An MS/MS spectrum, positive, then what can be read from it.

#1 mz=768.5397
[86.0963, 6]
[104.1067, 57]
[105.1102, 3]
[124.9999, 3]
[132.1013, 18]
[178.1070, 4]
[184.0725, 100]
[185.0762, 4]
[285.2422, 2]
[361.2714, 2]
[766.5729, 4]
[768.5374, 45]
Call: Small ions: 104.1067 C5H14NO+, 86.0963 C5H12N+. Often a marker: 104.1067 (choline); isomers are possible. No confident formula. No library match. Eluted at 19.2 min.

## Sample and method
Organism or sample type: Orbicella faveolata
MS platform: impact II
Study design: Extracts of the stony coral Orbicella faveolata collected in the field at several reef sites and seasons, comparing corals healthy or affected by stony coral tissue loss disease (SCTLD). Some diseased corals were treated with amoxicillin, epoxy or both. The study explores metabolome differences linked to disease state and treatment.
Preparation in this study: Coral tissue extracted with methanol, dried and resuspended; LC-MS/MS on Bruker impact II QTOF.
Time: Winter
Material: coral tissue extract
Treatment: amoxicillin and epoxy
Health: healthy (SCTLD absent)
Setting: ECA
Project: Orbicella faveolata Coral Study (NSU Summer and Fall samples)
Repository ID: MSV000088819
